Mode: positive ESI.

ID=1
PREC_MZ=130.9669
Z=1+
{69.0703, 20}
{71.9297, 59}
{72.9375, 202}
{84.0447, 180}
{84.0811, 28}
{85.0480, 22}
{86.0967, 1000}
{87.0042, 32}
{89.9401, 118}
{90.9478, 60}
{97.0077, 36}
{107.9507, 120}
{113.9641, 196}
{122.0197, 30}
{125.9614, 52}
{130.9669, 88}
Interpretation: Likely iron adduct ion: FeC2H5NO2+. It comes off at 590 s.

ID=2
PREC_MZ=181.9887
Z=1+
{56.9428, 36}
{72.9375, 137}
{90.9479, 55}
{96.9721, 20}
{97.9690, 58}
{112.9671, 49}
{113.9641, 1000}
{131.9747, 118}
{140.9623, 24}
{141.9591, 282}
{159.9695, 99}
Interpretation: Likely inorganic or metal-containing ion. It comes off at 201 s.

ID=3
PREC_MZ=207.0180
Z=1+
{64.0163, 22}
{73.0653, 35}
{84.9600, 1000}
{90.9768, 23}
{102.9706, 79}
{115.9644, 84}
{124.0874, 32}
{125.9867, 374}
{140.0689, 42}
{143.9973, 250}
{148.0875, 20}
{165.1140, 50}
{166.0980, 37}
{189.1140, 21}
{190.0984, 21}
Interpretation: Likely inorganic or metal-containing ion. It comes off at 508 s.

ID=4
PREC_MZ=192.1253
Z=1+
{81.0449, 120} "C4H5N2+"
{83.0605, 129} "C4H7N2+"
{97.0763, 121} "C5H9N2+"
{108.0558, 397} "C5H6N3+"
{109.0638, 212} "C5H7N3+•"
{109.0764, 248} "C6H9N2+"
{110.0714, 357} "C5H8N3+"
{111.0793, 146}
{111.0919, 200} "C6H11N2+"
{112.0872, 149} "C5H10N3+"
{119.0495, 627}
{122.0715, 359} "C6H8N3+"
{123.0794, 209} "C6H9N3+•"
{124.0874, 183} "C6H10N3+"
{133.0645, 163} "C7H7N3+•"
{134.0718, 167} "C7H8N3+"
{135.0445, 202}
{135.0669, 138} "C6H7N4+"
{136.0874, 174} "C7H10N3+"
{141.0539, 121}
{146.0969, 141}
{149.0826, 1000} "C7H9N4+"
{150.0857, 144}
{150.0908, 276} "C7H10N4+•"
{150.1027, 341} "C8H12N3+"
{151.0121, 242}
{151.0293, 165}
{151.0743, 149}
{151.0985, 416} "C7H11N4+"
{152.1060, 157} "C7H12N4+•"
{153.1139, 184} "C7H13N4+"
{163.0979, 131} "C8H11N4+"
{164.1063, 145} "C8H12N4+•"
{169.0225, 204}
{175.0987, 290} "C9H11N4+"
{192.1251, 788} "C9H14N5+ (precursor)"
Interpretation: Tentative composition C9H14N5+. It comes off at 403 s.

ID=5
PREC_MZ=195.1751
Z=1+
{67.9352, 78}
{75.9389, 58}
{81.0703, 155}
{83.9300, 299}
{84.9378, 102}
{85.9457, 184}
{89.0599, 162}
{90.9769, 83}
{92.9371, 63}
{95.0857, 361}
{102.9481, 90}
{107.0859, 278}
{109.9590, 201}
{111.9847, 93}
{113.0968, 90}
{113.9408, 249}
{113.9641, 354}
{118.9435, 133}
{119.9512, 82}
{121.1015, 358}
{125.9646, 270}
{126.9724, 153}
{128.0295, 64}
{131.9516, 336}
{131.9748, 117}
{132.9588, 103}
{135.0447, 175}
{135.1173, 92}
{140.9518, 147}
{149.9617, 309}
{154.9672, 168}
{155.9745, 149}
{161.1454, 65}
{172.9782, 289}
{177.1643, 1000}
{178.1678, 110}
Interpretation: C13H23O+; most likely C13H22O as [M+H]+. No structure assigned. Much of the strong signal is not assigned to this ion. It comes off at 243 s.

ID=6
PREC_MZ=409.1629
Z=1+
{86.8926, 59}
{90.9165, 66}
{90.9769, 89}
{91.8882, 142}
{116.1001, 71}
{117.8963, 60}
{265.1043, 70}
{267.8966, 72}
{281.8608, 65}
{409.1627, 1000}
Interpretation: The ion is C22H26NaO6+. Another ion of the same compound would help confirm this. It comes off at 267 s.

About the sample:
MS platform: Q Exactive
Run type: blank
Method: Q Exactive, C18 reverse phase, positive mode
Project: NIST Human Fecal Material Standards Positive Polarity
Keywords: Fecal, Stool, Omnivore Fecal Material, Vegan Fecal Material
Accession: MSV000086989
